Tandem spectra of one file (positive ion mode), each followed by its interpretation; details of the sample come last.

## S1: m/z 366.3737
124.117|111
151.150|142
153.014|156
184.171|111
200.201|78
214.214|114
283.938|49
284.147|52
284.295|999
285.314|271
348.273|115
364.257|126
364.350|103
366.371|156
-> Likely formula C24H47NO ([M+H]+, ion C24H48NO+). A better scan would help confirm this. RT = 8.8 min.
Peak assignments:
- 184.171 = C11H22NO+
- 200.201 = C12H26NO+
- 284.295 = C18H38NO+ (C6H10 lost)
- 285.314 = C19H41O+ (C5H7N lost)
- 366.371 = precursor
Possible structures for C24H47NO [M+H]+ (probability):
- 0.23 N-cyclohexyloctadecanamide, CCCCCCCCCCCCCCCCCC(=O)NC1CCCCC1
- 0.77 other

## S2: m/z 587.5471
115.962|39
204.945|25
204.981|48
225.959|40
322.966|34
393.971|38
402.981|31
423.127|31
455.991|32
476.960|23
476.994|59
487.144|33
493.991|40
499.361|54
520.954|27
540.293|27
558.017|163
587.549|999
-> Composition C36H72N2NaO2+; not identified further. Another ion of the same compound would help confirm this. RT = 10.0 min

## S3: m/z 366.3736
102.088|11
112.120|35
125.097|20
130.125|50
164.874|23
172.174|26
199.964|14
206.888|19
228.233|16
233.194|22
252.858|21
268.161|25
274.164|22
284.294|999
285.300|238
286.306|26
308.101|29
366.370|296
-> Likely formula C24H47NO ([M+H]+, ion C24H48NO+). A better scan would help confirm this. RT = 8.8 min.
Peak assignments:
- 284.294 = C18H38NO+ (C6H10 lost)
- 366.370 = precursor
Possible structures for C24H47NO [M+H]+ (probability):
- 0.23 N-cyclohexyloctadecanamide, CCCCCCCCCCCCCCCCCC(=O)NC1CCCCC1
- 0.77 other

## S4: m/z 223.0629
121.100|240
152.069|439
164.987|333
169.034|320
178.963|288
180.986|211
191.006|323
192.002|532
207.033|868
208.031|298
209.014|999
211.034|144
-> Likely metal adduct ion. RT = 4.7 min

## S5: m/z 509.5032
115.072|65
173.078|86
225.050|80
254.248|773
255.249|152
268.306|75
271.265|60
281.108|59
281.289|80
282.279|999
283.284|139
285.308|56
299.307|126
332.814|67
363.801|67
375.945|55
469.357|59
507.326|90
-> Ion formula probably C32H65N2O2+. Likely class: Fatty Acyls. RT = 9.7 min.
Peak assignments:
- 254.248 = C16H32NO+
- 282.279 = C18H36NO+
- 299.307 = C18H39N2O+

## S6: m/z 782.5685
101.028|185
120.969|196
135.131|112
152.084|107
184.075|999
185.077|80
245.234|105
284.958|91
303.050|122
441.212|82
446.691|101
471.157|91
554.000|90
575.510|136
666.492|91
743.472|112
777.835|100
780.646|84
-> Likely the lipid PC 36:4 (C44H80NO8P, [M+H]+). RT = 8.9 min.
Peak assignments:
- 120.969 = C2H2O4P+
- 184.075 = C12H10NO+

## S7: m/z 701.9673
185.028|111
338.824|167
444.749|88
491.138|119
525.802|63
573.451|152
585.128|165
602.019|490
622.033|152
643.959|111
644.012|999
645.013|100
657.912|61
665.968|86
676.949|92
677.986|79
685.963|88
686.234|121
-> Candidate ion formulas, none certain: C20H23BrFKNO18+ 1.00. The first would be C20H23BrFNO18 as [M+K]+. Assuming C20H23BrFKNO18+: fragment formulas: 657.912 C17H15BrFKNO18+, 644.012 C20H23BrNO18+, 602.019 C19H22BrFNO15+, 338.824 CHBrKO13+, 185.028 C4H9O8+. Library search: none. RT = 1.3 min

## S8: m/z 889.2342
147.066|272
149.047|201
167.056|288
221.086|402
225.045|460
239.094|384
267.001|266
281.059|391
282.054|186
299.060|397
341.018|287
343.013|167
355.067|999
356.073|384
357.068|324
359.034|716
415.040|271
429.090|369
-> Likely siloxane background ion. RT = 10.0 min

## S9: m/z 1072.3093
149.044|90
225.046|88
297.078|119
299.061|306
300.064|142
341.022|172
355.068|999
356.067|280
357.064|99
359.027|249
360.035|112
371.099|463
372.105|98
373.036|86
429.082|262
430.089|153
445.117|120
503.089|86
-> Likely siloxane background ion. RT = 9.4 min

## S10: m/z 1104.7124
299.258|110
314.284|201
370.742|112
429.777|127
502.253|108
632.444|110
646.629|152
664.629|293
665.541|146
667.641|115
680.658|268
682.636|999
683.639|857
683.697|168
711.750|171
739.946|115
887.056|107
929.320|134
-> Ion formula probably C54H107NO19P+. RT = 7.0 min.
Peak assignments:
- 299.258 = C18H35O3+
- 314.284 = C22H36N+
- 632.444 = C30H67NO10P+
- 646.629 = C39H85NO3P+
- 682.636 = C42H84NO5+
Possible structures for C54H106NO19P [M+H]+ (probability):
- 0.20 MIPC-D (C24), CCCCCCCCCCCCCCCCCCCCCC(O)C(O)C(=O)NC(COP(=O)(O)OC1C(O)C(O)C(O)C(O)C1OC1OC(CO)C(O)C(O)C1O)C(O)C(O)CCCCCCCCCCCCCC
- 0.80 other

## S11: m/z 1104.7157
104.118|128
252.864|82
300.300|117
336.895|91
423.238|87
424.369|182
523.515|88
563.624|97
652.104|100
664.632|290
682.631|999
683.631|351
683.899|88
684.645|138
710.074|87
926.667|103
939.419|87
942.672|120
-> Ion formula probably C54H107NO19P+. RT = 8.4 min.
Peak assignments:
- 423.238 = C23H35O7+
- 682.631 = C42H84NO5+
- 926.667 = C48H97NO13P+
Possible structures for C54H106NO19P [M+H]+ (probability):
- 0.20 MIPC-D (C24), CCCCCCCCCCCCCCCCCCCCCC(O)C(O)C(=O)NC(COP(=O)(O)OC1C(O)C(O)C(O)C(O)C1OC1OC(CO)C(O)C(O)C1O)C(O)C(O)CCCCCCCCCCCCCC
- 0.80 other

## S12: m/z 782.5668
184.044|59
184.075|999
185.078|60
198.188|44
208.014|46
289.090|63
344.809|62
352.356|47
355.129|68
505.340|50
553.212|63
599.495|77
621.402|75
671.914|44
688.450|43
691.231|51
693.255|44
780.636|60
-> Likely the lipid PC 36:4 (C44H80NO8P, [M+H]+). RT = 8.8 min.
Peak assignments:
- 184.075 = C12H10NO+
- 208.014 = C9H7NO3P+
- 352.356 = C23H46NO+
- 355.129 = C17H24O6P+
- 505.340 = C30H50O4P+

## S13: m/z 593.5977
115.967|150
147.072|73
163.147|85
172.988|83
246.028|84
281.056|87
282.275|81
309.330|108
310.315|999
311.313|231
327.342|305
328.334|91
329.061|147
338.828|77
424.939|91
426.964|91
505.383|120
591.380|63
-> Ion formula probably C38H77N2O2+. A better scan would help confirm this. Much of the strong signal is not assigned to this ion. RT = 10.2 min

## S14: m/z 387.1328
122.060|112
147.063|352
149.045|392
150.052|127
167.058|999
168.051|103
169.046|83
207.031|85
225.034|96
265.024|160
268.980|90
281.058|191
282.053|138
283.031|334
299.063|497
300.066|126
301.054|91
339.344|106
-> Likely siloxane background ion. RT = 7.9 min

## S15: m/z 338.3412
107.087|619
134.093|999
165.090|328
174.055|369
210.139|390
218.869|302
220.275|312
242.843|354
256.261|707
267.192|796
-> Composition C22H44NO+; not identified further. A better scan would help confirm this. RT = 8.4 min

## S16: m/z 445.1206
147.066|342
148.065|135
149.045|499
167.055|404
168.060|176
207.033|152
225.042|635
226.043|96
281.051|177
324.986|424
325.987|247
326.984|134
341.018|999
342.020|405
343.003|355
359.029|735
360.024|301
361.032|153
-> Likely siloxane background ion. RT = 9.1 min

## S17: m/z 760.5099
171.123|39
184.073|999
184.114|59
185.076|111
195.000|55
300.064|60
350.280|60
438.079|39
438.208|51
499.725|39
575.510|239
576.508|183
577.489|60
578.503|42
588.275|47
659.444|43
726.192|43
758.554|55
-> Likely formula C40H74NO10P ([M+H]+, ion C40H75NO10P+). Likely class: Glycerophospholipids. RT = 8.2 min.
Peak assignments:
- 184.073 = C5H15NO4P+
- 350.280 = C18H41NO3P+
- 576.508 = C33H71NO4P+
- 659.444 = C39H64O6P+

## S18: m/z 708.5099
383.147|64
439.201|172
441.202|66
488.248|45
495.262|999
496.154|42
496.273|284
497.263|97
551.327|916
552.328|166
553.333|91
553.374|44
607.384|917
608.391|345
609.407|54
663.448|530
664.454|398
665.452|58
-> Losses from the precursor: C2H7N to 663.448. Candidate ion formulas, none certain: C37H76NO7P2+ 0.12. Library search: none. RT = 10.4 min

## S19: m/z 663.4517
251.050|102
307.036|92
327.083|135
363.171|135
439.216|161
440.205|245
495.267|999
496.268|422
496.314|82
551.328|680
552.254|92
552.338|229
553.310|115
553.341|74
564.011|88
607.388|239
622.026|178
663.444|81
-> [M+H]+ of C42H63O4P; a weak lead is Tris(2,4-di-tert-butylphenyl)phosphate, CC(C)(C)c1ccc(OP(=O)(Oc2ccc(C(C)(C)C)cc2C(C)(C)C)Oc2ccc(C(C)(C)C)cc2C(C)(C)C)c(C(C)(C)C)c1 or something close to it. Likely class: Organic phosphoric acids and derivatives. RT = 10.4 min.
Peak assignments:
- 495.267 = C30H40O4P+
- 551.328 = C34H48O4P+
- 607.388 = C38H56O4P+ (C4H8 lost)
- 663.444 = precursor
Possible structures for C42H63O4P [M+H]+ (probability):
- 0.43 Tris(2,4-di-tert-butylphenyl)phosphate, CC(C)(C)c1ccc(OP(=O)(Oc2ccc(C(C)(C)C)cc2C(C)(C)C)Oc2ccc(C(C)(C)C)cc2C(C)(C)C)c(C(C)(C)C)c1
- 0.57 other

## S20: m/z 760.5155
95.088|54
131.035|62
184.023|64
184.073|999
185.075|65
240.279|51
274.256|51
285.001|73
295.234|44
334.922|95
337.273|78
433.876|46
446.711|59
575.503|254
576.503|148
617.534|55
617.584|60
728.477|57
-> Likely the lipid PS 34:2 (C40H74NO10P, [M+H]+). RT = 8.4 min.
Peak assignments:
- 131.035 = C5H7O4+
- 184.023 = C7H6NO5+
- 184.073 = C5H15NO4P+
- 337.273 = C21H37O3+
- 575.503 = C37H67O4+
- 617.534 = C36H73O7+

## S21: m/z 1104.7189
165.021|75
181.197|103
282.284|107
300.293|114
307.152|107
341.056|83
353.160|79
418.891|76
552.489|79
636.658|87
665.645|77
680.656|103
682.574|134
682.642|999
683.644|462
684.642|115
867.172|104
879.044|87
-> Ion formula probably C54H107NO19P+. A better scan would help confirm this. RT = 7.1 min.
Peak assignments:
- 307.152 = C17H23O5+
- 353.160 = C18H25O7+
- 665.645 = C43H85O4+
- 680.656 = C43H86NO4+
- 682.574 = C37H81NO7P+
- 684.642 = C42H87NO3P+
Possible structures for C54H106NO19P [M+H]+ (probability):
- 0.23 MIPC-D (C24), CCCCCCCCCCCCCCCCCCCCCC(O)C(O)C(=O)NC(COP(=O)(O)OC1C(O)C(O)C(O)C(O)C1OC1OC(CO)C(O)C(O)C1O)C(O)C(O)CCCCCCCCCCCCCC
- 0.77 other

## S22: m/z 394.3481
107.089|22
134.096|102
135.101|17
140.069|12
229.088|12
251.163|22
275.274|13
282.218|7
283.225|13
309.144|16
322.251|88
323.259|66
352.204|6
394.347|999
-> [M+H]+ of C28H43N; best candidate, uncertain: DODPA, CC(C)(C)CC(C)(C)c1ccc(Nc2ccc(C(C)(C)CC(C)(C)C)cc2)cc1. A better scan would help confirm this. RT = 9.1 min.
Peak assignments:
- 134.096 = C9H12N+
- 275.274 = C20H35+
- 322.251 = C23H32N+ (C5H12 lost)
- 394.347 = precursor
Possible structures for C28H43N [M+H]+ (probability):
- 0.53 DODPA, CC(C)(C)CC(C)(C)c1ccc(Nc2ccc(C(C)(C)CC(C)(C)C)cc2)cc1
- 0.47 other

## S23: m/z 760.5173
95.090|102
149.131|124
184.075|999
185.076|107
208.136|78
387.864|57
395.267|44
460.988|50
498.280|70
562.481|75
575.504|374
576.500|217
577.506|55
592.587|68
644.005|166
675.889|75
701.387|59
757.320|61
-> Ion formula probably C40H75NO10P+. Likely class: Glycerophospholipids. RT = 7.6 min.
Peak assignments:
- 149.131 = C11H17+
- 184.075 = C12H10NO+
- 395.267 = C23H40O3P+
- 498.280 = C22H45NO9P+
- 562.481 = C35H64NO4+
- 575.504 = C37H67O4+
- 576.500 = C36H66NO4+

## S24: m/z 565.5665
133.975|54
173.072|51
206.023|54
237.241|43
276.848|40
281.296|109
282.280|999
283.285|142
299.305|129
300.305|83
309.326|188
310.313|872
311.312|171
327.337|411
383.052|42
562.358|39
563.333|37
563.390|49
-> Likely N-[2-(hexadecanoylamino)ethyl]octadecanamide, CCCCCCCCCCCCCCCCCC(=O)NCCNC(=O)CCCCCCCCCCCCCCC or a close isomer (C36H72N2O2, [M+H]+). Likely class: Fatty Acyls. A better scan would help confirm this. RT = 10.0 min.
Peak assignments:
- 281.296 = C18H37N2+
- 282.280 = C18H36NO+
- 299.305 = C18H39N2O+
- 309.326 = C20H41N2+
- 327.337 = C20H43N2O+
Possible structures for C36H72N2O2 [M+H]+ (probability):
- 0.73 N-[2-(hexadecanoylamino)ethyl]octadecanamide, CCCCCCCCCCCCCCCCCC(=O)NCCNC(=O)CCCCCCCCCCCCCCC
- 0.27 other

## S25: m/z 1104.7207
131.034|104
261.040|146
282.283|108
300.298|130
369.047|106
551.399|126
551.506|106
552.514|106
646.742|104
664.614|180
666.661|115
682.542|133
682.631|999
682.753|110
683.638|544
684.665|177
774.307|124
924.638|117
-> Ion formula probably C54H107NO19P+. A better scan would help confirm this. RT = 7.2 min.
Peak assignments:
- 131.034 = C5H7O4+
- 261.040 = C13H9O6+
- 682.631 = C42H84NO5+
- 684.665 = C46H86NO2+
Possible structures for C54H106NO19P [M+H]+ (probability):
- 0.23 MIPC-D (C24), CCCCCCCCCCCCCCCCCCCCCC(O)C(O)C(=O)NC(COP(=O)(O)OC1C(O)C(O)C(O)C(O)C1OC1OC(CO)C(O)C(O)C1O)C(O)C(O)CCCCCCCCCCCCCC
- 0.77 other

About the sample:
Mass spectrometer: maXis
Run type: blank
Method: C18 UHPLC, maXis Q-TOF ESI
Data set: 20180213 NSF FGA metadata MassIVE
Keywords: Fungus-growing Ants, Trachymyrmex septentrionalis
Repository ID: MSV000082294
